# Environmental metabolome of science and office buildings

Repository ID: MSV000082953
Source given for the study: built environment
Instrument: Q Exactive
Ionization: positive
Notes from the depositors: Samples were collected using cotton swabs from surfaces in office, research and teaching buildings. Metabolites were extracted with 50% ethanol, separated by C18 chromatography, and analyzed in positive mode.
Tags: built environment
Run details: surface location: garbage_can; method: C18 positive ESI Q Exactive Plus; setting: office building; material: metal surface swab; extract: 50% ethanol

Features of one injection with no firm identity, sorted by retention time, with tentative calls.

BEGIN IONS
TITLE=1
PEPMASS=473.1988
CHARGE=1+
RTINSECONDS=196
85.0282 2 C4H5O2+
89.0595 2 C4H9O2+
103.0391 2 C4H7O3+
127.0389 3 C6H7O3+
137.0594 6 C8H9O2+
151.0752 3 C9H11O2+
163.0746 3 C10H11O2+
175.0751 3 C11H11O2+
177.0908 9 C11H13O2+
181.0490 2 C9H9O4+
195.1006 2 C11H15O3+
203.0524 9 C6H12NaO6+
219.1012 7 C13H15O3+
221.1162 3 C13H17O3+
249.1456 8 C13H22NaO3+
293.1357 4 C14H22NaO5+ loss of C6H12O6
311.1460 43 C14H24NaO6+ loss of C6H10O5
312.1502 3
411.1989 2 C19H32NaO8+ loss of CH2O3
473.1978 100 precursor
END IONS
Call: Ion formula probably C20H34NaO11+. Estimated probability 0.57.

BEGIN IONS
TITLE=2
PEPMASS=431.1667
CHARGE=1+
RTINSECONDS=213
87.0440 3 C4H7O2+
89.0595 4 C4H9O2+
99.0439 3 C5H7O2+
109.0644 3 C7H9O+
137.0593 3 C8H9O2+
219.0628 5 C10H12NaO4+
234.0858 62 C11H15NaO4+•
235.0902 6
431.1668 100 precursor
END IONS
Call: Ion formula probably C21H28NaO8+. Estimated probability 0.85.

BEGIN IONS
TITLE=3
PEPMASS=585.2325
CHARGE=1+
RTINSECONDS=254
89.0595 4 C4H9O2+
111.0440 4 C6H7O2+
137.0596 9 C8H9O2+
151.0389 22 C8H7O3+
153.0544 26 C8H9O3+
161.0599 4 C10H9O2+
167.0700 9 C9H11O3+
181.0496 8 C9H9O4+
184.0731 15 C9H12O4+•
253.0856 6 C16H13O3+
281.1168 4 C18H17O3+
299.1266 5 C18H19O4+
309.1120 4 C19H17O4+
313.1063 10 C18H17O5+
313.1429 4 C19H21O4+
327.1222 42 C19H19O5+
328.1258 5
331.1537 4 C19H23O5+
341.1370 6 C20H21O5+
357.1316 5 C20H21O6+
359.1483 100 C20H23O6+
360.1517 10
371.1482 7 C21H23O6+
END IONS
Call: Ion C31H37O11+, likely [M+H]+ of C31H36O11; structure open. Estimated probability 0.85.
Structure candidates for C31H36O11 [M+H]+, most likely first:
  0.17 COc1cc(C(=O)C(CO)Oc2c(OC)cc(C3Oc4c(OC)cc(CCCO)cc4C3CO)cc2OC)ccc1O (in silico)
  0.03 COC1=CC2(C=C(OC)C1=O)C(CO)C(c1ccc(O)c(OC)c1)OC2C(CO)Oc1ccc(C=CCO)cc1OC
  0.80 something else

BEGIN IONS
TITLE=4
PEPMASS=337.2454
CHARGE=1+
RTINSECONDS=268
126.0524 42 C4H9NNaO2+
212.2006 26 C13H26NO+ loss of C4H8NNaO2
234.1825 38 C13H25NNaO+ loss of C4H9NO2
235.1859 3
279.2402 47 C15H32N2NaO+ loss of C2H2O2
280.2437 4
337.2454 100 precursor
END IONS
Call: [M+Na]+ of C17H34N2O3, probably 2-[3-(decanoylamino)propyl-dimethylazaniumyl]acetate, CCCCCCCCCC(=O)NCCC[N+](C)(C)CC(=O)[O-]. Estimated probability 0.72.
Structure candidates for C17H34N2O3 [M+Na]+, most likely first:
  0.72 2-[3-(decanoylamino)propyl-dimethylazaniumyl]acetate, CCCCCCCCCC(=O)NCCC[N+](C)(C)CC(=O)[O-]
  0.28 something else

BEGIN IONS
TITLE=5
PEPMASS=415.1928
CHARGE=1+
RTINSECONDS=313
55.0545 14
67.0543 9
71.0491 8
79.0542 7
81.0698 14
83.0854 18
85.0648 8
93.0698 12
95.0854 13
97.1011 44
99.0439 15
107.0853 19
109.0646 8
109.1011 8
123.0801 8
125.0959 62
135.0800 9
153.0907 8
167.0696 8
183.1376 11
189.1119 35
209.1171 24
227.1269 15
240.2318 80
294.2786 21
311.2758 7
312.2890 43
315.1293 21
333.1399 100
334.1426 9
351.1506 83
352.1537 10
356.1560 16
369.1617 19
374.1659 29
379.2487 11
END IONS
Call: Fragments with one fitting formula: 153.0907 C9H13O2+, 135.0800 C9H11O+, 125.0959 C8H13O+, 123.0801 C8H11O+, 109.1011 C8H13+, 109.0646 C7H9O+, 107.0853 C8H11+, 99.0439 C5H7O2+, 97.1011 C7H13+, 95.0854 C7H11+, 93.0698 C7H9+, 85.0648 C5H9O+, 83.0854 C6H11+, 81.0698 C6H9+, 79.0542 C6H7+, 71.0491 C4H7O+, 67.0543 C5H7+, 55.0545 C4H7+.

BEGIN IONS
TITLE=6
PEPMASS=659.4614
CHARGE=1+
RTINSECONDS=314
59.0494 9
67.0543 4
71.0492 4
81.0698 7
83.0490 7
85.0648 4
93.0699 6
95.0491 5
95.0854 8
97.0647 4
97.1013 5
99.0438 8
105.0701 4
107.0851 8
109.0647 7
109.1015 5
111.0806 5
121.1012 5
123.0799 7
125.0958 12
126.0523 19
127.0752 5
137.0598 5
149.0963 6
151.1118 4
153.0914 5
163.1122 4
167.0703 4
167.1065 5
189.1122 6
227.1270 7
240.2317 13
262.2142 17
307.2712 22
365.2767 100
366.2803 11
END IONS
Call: Fragments with one fitting formula: 149.0963 C10H13O+, 125.0958 C8H13O+, 123.0799 C8H11O+, 109.0647 C7H9O+, 107.0851 C8H11+, 99.0438 C5H7O2+, 97.1013 C7H13+, 95.0854 C7H11+, 95.0491 C6H7O+, 93.0699 C7H9+, 83.0490 C5H7O+, 81.0698 C6H9+, 59.0494 C3H7O+.

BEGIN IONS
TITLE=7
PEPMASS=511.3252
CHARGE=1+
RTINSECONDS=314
55.0545 22 C4H7+
59.0494 100 C3H7O+
67.0544 21 C5H7+
71.0491 38 C4H7O+
79.0542 18 C6H7+
81.0698 33 C6H9+
83.0491 48 C5H7O+
83.0854 23 C6H11+
85.0647 38 C5H9O+
93.0699 31 C7H9+
95.0490 19 C6H7O+
95.0854 29 C7H11+
97.1011 31 C7H13+
99.0440 45 C5H7O2+
104.1070 18
105.0697 23 C8H9+
107.0855 70 C8H11+
109.0646 55 C7H9O+
109.1012 29 C8H13+
111.0803 23 C7H11O+
119.0853 25 C9H11+
121.1010 24 C9H13+
123.0803 33 C8H11O+
125.0960 79 C8H13O+
127.0751 26 C7H11O2+
127.1118 22 C8H15O+
133.1014 25 C10H13+
135.0806 22 C9H11O+
143.1065 43 C8H15O2+
149.0962 19 C10H13O+
151.1118 22 C10H15O+
153.0906 37 C9H13O2+
163.1117 18 C11H15O+
167.0700 23 C9H11O3+
184.0734 27 C9H12O4+•
211.1326 30 C12H19O3+
END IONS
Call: Ion formula probably C28H47O8+. Estimated probability 0.76.

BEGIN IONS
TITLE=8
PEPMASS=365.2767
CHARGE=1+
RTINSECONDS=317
69.0697 2 C5H9+
71.0491 2 C4H7O+
81.0699 4 C6H9+
85.0647 2 C5H9O+
93.0697 4 C7H9+
95.0488 2 C6H7O+
95.0853 3 C7H11+
99.0438 2 C5H7O2+
99.0802 2 C6H11O+
105.0697 2 C8H9+
107.0855 3 C8H11+
109.0646 3 C7H9O+
109.1009 3 C8H13+
111.0802 2 C7H11O+
119.0850 2 C9H11+
121.1009 3 C9H13+
123.0414 8 C5H8NaO2+
123.0801 3 C8H11O+
125.0960 3 C8H13O+
126.0524 37 C4H9NNaO2+
127.1116 3 C8H15O+
133.1006 2 C10H13+
135.0805 2 C9H11O+
149.0955 2 C10H13O+
151.1120 2 C10H15O+
155.1061 2 C9H15O2+
159.1164 2 C12H15+
240.2319 22 C15H30NO+ loss of C4H8NNaO2
262.2137 31 C15H29NNaO+ loss of C4H9NO2
263.2163 3
307.2714 46 C17H36N2NaO+ loss of C2H2O2
308.2740 5
347.1816 5
347.2210 2
365.2758 100 precursor
END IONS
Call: [M+Na]+ of C19H38N2O3; probably Lauramidopropyl betaine, CCCCCCCCCCCC(=O)NCCC[N+](C)(C)CC(=O)[O-] or a near isomer. Estimated probability 0.83.
Structure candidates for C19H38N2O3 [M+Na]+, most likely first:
  0.83 Lauramidopropyl betaine, CCCCCCCCCCCC(=O)NCCC[N+](C)(C)CC(=O)[O-]
  0.17 something else

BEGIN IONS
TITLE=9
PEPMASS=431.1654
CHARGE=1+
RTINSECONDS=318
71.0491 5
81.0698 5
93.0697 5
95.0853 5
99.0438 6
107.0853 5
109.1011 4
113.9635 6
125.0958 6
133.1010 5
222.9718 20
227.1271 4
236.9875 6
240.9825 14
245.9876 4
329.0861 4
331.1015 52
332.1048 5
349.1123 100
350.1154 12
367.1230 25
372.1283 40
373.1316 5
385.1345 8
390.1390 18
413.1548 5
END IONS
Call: Ranked ion formulas (unconfirmed): C18H27N2O10+, score 0.66. The first would be C18H26N2O10 as [M+H]+. Assuming C18H27N2O10+: assigned ions: 413.1548 C18H25N2O9+, 390.1390 C16H24NO10+, 372.1283 C16H22NO9+, 349.1123 C14H21O10+, 331.1015 C14H19O9+, 329.0861 C14H17O9+, 245.9876 C7H4NO9+, 236.9875 C6H5O10+, 227.1271 C12H19O4+, 222.9718 C5H3O10+, 133.1010 C10H13+, 125.0958 C8H13O+, 109.1011 C8H13+, 107.0853 C8H11+, 99.0438 C5H7O2+, 95.0853 C7H11+, 93.0697 C7H9+, 81.0698 C6H9+, 71.0491 C4H7O+.

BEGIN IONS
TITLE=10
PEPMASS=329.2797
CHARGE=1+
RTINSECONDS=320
70.0651 4 C4H8N+
81.0699 4 C6H9+
93.0698 5 C7H9+
95.0854 5 C7H11+
99.0440 6 C5H7O2+
125.0959 6 C8H13O+
240.2319 5 C15H30NO+ loss of C3H7NO2
254.2475 100 C16H32NO+ loss of C2H5NO2
255.2509 9
298.2372 15 C17H32NO3+ loss of CH5N
329.2792 25 precursor
END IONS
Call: Ion formula probably C18H37N2O3+. Estimated probability 0.68.

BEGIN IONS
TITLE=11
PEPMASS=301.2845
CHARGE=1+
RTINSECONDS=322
240.2318 100 C15H30NO+ loss of C2H7NO
241.2352 13
301.2842 16 precursor
END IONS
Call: [M+H]+ of C17H36N2O2; probably lauramidopropyl dimethylamine oxide, CCCCCCCCCCCC(=O)NCCC[N+](C)(C)[O-] or a near isomer. Likely class: Fatty Acyls. Estimated probability 0.75.
Structure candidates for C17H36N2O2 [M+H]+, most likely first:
  0.75 lauramidopropyl dimethylamine oxide, CCCCCCCCCCCC(=O)NCCC[N+](C)(C)[O-]
  0.25 something else

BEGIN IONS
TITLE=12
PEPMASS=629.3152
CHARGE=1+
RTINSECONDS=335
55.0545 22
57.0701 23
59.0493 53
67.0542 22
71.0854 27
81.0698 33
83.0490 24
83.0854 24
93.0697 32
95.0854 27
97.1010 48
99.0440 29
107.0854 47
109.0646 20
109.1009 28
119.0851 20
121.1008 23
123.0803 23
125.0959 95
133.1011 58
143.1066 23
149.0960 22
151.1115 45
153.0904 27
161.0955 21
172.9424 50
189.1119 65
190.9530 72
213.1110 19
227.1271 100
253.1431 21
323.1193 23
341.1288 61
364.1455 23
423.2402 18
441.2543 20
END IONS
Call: Fragments with one fitting formula: 161.0955 C11H13O+, 151.1115 C10H15O+, 149.0960 C10H13O+, 143.1066 C8H15O2+, 133.1011 C10H13+, 125.0959 C8H13O+, 123.0803 C8H11O+, 121.1008 C9H13+, 119.0851 C9H11+, 109.1009 C8H13+, 109.0646 C7H9O+, 107.0854 C8H11+, 99.0440 C5H7O2+, 97.1010 C7H13+, 95.0854 C7H11+, 93.0697 C7H9+, 83.0854 C6H11+, 83.0490 C5H7O+, 81.0698 C6H9+, 71.0854 C5H11+, 67.0542 C5H7+, 59.0493 C3H7O+, 57.0701 C4H9+, 55.0545 C4H7+.

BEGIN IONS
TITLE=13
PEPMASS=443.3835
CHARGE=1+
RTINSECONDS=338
113.9635 13
131.9740 8
211.9307 9
234.9466 5
259.1351 7
322.3098 33 C21H40NO+ loss of C4H11NO3
323.3134 5
340.3202 100 C21H42NO2+ loss of C4H9NO2
341.3235 14
END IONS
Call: Ion C25H51N2O4+, likely [M+H]+ of C25H50N2O4; structure open. Likely class: Carboxylic acids and derivatives. Estimated probability 0.76.
Structure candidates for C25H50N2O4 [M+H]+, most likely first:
  0.09 CCCCCCC(O)CCCCCCCCCCC(=O)NCCC[N+](C)(C)CC(=O)[O-] (in silico)
  0.05 CCCCCCCCCCCCCCCC(O)CC(=O)NCCC[N+](C)(C)CC(=O)[O-] (in silico)
  0.86 something else

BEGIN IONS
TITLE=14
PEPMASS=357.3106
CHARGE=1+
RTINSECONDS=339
58.0654 5 C3H8N+
67.0543 4 C5H7+
69.0699 4 C5H9+
81.0697 7 C6H9+
83.0854 4 C6H11+
95.0854 18 C7H11+
97.1013 6 C7H13+
99.0440 4 C5H7O2+
107.0851 8 C8H11+
109.0646 5 C7H9O+
109.1012 6 C8H13+
119.0853 4 C9H11+
121.1009 5 C9H13+
125.0957 9 C8H13O+
240.2318 100 C15H30NO+ loss of C5H11NO2
241.2352 9
254.2475 34 C16H32NO+ loss of C4H9NO2
255.2506 6
268.2632 48 C17H34NO+ loss of C3H7NO2
269.2663 4
357.3101 7 precursor
END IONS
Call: Ion C20H41N2O3+, likely [M+H]+ of C20H40N2O3; structure open. Estimated probability 0.73.

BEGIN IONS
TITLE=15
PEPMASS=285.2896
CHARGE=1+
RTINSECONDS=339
71.0854 5 C5H11+
86.0599 5 C4H8NO+ loss of C13H29N
169.1220 7
225.0909 4
240.2318 100 C15H30NO+ loss of C2H7N
241.2349 10
244.2630 5 C15H34NO+ loss of C2H3N
253.0855 18
254.2474 66 C16H32NO+ loss of CH5N
255.2508 8
268.2629 19 C17H34NO+ loss of NH3
285.2895 87 precursor
END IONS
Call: Ion C17H37N2O+, likely [M+H]+ of C17H36N2O; structure open. Estimated probability 0.87.

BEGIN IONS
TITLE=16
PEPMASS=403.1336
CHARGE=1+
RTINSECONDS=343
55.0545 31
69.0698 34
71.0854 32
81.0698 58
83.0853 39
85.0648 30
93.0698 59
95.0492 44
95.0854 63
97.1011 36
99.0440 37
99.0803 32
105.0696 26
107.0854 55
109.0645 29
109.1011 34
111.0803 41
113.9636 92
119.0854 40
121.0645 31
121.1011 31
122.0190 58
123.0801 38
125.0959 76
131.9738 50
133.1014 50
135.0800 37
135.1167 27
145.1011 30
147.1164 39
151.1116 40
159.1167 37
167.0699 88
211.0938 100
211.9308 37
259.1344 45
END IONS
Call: Fragments with one fitting formula: 159.1167 C12H15+, 151.1116 C10H15O+, 147.1164 C11H15+, 145.1011 C11H13+, 135.1167 C10H15+, 135.0800 C9H11O+, 133.1014 C10H13+, 125.0959 C8H13O+, 123.0801 C8H11O+, 121.1011 C9H13+, 121.0645 C8H9O+, 119.0854 C9H11+, 111.0803 C7H11O+, 109.1011 C8H13+, 109.0645 C7H9O+, 107.0854 C8H11+, 105.0696 C8H9+, 99.0803 C6H11O+, 99.0440 C5H7O2+, 97.1011 C7H13+, 95.0854 C7H11+, 95.0492 C6H7O+, 93.0698 C7H9+, 85.0648 C5H9O+, 83.0853 C6H11+, 81.0698 C6H9+, 71.0854 C5H11+, 69.0698 C5H9+, 55.0545 C4H7+.
